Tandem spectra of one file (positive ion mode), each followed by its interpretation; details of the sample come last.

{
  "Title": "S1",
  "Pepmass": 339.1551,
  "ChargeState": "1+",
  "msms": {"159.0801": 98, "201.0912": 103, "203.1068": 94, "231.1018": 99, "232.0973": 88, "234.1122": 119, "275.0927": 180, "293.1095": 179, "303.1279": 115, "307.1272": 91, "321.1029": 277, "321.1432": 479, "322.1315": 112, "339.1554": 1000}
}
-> Fragments with one fitting formula: 159.0801 C11H11O+. tR 3.2 min.

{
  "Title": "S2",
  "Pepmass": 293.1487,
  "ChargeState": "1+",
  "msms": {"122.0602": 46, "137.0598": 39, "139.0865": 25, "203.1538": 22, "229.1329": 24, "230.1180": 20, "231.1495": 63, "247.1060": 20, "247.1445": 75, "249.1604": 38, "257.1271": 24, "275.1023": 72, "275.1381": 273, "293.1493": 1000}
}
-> Fragments with one fitting formula: 139.0865 C7H11N2O+, 137.0598 C8H9O2+, 122.0602 C7H8NO+. tR 3.1 min.

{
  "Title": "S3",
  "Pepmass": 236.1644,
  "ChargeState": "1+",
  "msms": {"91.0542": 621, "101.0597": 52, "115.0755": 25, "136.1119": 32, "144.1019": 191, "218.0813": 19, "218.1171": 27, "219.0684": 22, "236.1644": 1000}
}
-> Fragments with one fitting formula: 144.1019 C7H14NO2+, 136.1119 C9H14N+, 101.0597 C5H9O2+, 91.0542 C7H7+. Commonly read as 91.0542 (benzyl or tropylium), though other structures fit. tR 3.1 min.

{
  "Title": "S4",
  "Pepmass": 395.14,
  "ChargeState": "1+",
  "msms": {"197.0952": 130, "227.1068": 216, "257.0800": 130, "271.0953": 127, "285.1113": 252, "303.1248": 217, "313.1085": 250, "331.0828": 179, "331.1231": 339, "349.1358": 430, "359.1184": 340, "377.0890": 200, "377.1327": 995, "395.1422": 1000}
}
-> Unknown. tR 3.1 min.

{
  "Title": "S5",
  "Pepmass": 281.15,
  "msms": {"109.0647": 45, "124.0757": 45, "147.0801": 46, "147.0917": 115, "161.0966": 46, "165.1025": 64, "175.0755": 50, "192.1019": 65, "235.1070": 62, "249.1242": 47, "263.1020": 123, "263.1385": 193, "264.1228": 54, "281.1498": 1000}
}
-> Fragments with one fitting formula: 165.1025 C9H13N2O+, 147.0917 C9H11N2+, 147.0801 C10H11O+, 124.0757 C7H10NO+, 109.0647 C7H9O+. tR 3.1 min.

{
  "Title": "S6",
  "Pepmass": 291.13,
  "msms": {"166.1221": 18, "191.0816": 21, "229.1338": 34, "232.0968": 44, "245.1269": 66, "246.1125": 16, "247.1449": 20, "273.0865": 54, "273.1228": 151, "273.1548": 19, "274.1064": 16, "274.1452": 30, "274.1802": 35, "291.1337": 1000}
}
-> Not annotated. tR 3.0 min.

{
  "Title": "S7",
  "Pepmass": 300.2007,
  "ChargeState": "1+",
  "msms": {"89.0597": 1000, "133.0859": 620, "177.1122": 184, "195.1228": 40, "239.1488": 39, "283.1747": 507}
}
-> Fragments with one fitting formula: 89.0597 C4H9O2+. Commonly read as 89.0597 (polyethylene glycol unit), though other structures fit. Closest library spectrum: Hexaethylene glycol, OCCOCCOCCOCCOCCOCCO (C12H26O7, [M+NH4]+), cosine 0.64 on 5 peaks; too weak to name it. tR 3.1 min.

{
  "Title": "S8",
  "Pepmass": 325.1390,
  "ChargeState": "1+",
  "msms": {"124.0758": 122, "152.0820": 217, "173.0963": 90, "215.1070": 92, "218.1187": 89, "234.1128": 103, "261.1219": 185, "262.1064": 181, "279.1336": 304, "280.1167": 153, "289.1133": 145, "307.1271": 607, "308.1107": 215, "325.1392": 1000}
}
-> Fragments with one fitting formula: 152.0820 C7H10N3O+, 124.0758 C7H10NO+. tR 3.1 min.

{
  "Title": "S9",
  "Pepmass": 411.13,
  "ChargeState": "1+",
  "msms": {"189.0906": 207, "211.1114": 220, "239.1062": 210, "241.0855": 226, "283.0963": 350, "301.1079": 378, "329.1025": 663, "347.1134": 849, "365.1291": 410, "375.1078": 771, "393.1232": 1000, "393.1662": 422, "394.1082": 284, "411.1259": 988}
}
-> No annotation. tR 3.0 min.

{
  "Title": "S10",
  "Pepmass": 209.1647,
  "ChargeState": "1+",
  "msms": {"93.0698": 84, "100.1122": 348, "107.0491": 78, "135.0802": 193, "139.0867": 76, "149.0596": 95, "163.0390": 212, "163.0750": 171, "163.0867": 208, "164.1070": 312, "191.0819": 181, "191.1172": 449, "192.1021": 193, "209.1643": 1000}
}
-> Fragments with one fitting formula: 164.1070 C10H14NO+, 139.0867 C7H11N2O+, 135.0802 C9H11O+, 107.0491 C7H7O+, 100.1122 C6H14N+, 93.0698 C7H9+. tR 3.1 min.

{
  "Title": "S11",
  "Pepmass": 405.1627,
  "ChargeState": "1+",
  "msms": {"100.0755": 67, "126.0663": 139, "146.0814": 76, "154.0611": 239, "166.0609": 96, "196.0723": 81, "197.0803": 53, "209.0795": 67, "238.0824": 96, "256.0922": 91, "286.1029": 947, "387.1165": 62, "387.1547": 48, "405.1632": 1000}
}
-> Fragments with one fitting formula: 154.0611 C6H8N3O2+, 146.0814 C6H12NO3+, 126.0663 C5H8N3O+, 100.0755 C5H10NO+. tR 3.2 min.

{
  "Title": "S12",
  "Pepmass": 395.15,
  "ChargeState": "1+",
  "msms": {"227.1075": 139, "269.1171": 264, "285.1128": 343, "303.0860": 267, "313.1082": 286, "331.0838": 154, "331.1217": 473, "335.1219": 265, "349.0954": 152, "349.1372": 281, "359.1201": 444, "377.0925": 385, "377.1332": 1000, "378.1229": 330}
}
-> Likely calcium adduct ion: CaC16H32O6Cl+. Confidence 0.72. tR 2.9 min.

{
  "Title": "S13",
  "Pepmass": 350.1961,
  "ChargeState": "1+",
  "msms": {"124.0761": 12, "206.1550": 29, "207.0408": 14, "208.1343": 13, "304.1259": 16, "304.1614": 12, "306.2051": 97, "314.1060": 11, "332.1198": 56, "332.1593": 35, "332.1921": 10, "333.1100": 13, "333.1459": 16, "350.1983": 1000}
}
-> Likely metal adduct ion. Confidence 0.60. tR 2.9 min.

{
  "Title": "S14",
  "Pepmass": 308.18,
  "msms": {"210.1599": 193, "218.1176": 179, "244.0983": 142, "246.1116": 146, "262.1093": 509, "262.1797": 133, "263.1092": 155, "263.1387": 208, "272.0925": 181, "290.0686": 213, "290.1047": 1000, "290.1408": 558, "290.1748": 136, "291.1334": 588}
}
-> No annotation. tR 2.9 min.

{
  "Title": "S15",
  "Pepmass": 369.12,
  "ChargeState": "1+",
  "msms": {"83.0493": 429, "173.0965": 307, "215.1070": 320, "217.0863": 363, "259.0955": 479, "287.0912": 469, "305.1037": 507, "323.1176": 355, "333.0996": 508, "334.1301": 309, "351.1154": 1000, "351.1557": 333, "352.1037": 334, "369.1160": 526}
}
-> Fragments with one fitting formula: 83.0493 C5H7O+. tR 3.0 min.

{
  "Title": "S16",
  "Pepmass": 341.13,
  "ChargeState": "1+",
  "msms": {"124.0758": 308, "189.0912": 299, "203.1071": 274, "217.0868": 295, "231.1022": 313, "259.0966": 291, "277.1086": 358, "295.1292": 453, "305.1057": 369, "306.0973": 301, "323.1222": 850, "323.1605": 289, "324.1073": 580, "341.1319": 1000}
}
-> Fragments with one fitting formula: 124.0758 C7H10NO+. tR 2.9 min.

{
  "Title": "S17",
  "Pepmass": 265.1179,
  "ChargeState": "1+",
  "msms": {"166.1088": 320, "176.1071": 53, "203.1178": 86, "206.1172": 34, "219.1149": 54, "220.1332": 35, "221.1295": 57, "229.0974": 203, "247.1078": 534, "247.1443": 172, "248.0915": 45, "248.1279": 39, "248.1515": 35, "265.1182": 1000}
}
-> No annotation. tR 2.9 min.

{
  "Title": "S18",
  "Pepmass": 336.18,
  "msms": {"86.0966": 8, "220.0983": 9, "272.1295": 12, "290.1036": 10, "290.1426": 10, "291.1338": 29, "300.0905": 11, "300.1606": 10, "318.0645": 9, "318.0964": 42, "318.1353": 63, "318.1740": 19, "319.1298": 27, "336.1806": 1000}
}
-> Fragments with one fitting formula: 86.0966 C5H12N+. tR 3.0 min.

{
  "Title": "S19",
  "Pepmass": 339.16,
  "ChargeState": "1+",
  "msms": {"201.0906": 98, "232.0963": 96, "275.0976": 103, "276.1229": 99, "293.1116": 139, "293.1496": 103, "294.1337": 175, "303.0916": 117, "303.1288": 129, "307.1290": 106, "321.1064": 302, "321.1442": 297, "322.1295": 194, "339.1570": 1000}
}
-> Likely calcium adduct ion: CaC15H27N2O4+. Confidence 0.58. tR 3.0 min.

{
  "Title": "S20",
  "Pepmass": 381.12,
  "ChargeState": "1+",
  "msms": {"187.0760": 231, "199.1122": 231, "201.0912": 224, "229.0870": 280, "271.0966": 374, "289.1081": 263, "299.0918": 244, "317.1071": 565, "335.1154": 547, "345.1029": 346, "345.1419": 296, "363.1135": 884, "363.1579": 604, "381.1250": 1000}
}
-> No annotation. tR 3.1 min.

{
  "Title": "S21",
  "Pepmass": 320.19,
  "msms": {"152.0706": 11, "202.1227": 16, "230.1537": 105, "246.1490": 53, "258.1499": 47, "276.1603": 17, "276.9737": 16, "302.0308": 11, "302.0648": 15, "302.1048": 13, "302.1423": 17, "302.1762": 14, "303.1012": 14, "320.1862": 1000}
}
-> Likely calcium adduct ion: CaC17H30NO2+. Confidence 0.59. tR 2.9 min.

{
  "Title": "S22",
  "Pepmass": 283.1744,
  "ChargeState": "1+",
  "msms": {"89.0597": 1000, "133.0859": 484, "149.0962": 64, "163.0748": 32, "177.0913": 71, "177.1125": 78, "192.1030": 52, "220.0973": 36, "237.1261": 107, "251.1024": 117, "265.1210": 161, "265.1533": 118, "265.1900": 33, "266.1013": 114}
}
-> Fragments with one fitting formula: 149.0962 C10H13O+, 133.0859 C6H13O3+, 89.0597 C4H9O2+. Commonly read as 133.0859 (polyethylene glycol unit), 89.0597 (polyethylene glycol unit), though other structures fit. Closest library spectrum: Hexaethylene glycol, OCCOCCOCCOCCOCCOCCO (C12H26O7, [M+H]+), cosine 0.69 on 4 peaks; too weak to name it. tR 3.1 min.

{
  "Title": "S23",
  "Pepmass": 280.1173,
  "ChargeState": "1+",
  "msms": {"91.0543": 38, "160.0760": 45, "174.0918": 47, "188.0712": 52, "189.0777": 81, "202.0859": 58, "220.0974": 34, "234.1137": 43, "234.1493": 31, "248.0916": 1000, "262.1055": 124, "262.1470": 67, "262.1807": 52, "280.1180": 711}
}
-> No annotation. tR 3.2 min.

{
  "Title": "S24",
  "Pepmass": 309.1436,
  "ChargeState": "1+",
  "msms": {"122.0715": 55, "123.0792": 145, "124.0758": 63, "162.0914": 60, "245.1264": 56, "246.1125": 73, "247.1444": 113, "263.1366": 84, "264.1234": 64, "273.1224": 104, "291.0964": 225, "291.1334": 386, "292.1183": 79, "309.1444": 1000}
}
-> Fragments with one fitting formula: 124.0758 C7H10NO+, 122.0715 C6H8N3+. tR 3.1 min.

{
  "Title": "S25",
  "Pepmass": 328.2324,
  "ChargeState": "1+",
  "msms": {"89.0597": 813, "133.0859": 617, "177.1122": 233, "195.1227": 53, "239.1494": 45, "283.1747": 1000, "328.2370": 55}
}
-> Fragments with one fitting formula: 89.0597 C4H9O2+. Commonly read as 89.0597 (polyethylene glycol unit), though other structures fit. tR 3.1 min.

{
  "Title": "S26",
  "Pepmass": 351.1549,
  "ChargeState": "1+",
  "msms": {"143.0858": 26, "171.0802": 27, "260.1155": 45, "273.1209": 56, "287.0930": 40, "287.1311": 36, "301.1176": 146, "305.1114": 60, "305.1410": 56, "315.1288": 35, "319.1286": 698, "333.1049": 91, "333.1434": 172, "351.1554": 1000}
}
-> No confident match or formula. tR 3.1 min.

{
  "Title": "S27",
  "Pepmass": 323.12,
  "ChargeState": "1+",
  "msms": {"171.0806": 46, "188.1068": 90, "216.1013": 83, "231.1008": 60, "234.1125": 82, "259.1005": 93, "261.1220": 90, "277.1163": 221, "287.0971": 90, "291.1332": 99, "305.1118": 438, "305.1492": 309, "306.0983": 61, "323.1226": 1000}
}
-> Unknown. tR 3.0 min.

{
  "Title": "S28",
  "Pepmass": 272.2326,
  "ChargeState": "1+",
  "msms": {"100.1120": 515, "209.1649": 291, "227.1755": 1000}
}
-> Fragments with one fitting formula: 100.1120 C6H14N+. tR 3.0 min.

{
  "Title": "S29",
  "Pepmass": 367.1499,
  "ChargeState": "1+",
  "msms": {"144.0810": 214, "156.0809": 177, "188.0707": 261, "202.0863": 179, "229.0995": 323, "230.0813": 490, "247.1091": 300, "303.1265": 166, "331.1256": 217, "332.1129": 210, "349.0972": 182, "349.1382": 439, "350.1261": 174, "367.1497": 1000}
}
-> Fragments with one fitting formula: 156.0809 C11H10N+, 144.0810 C10H10N+. tR 3.0 min.

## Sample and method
Source given for the study: environmental samples
Acquired on: Q Exactive
Study design: Coral reef dissolved organic matter was extracted from incubation experiments in Hawaii and analysed by untargeted LC-MS/MS. The design likely compares incubations with different benthic organisms and water sources.
Preparation in this study: Dissolved organic matter extracted by solid phase extraction (PPL); untargeted LC-MS/MS on a Q Exactive.
Material: coral reef dissolved organic matter (PPL extract)
Extract: solid phase extraction PPL
Setting: coral reef incubation experiment
Dataset: Coral reef DOM - REACTOME Hawaii 2017
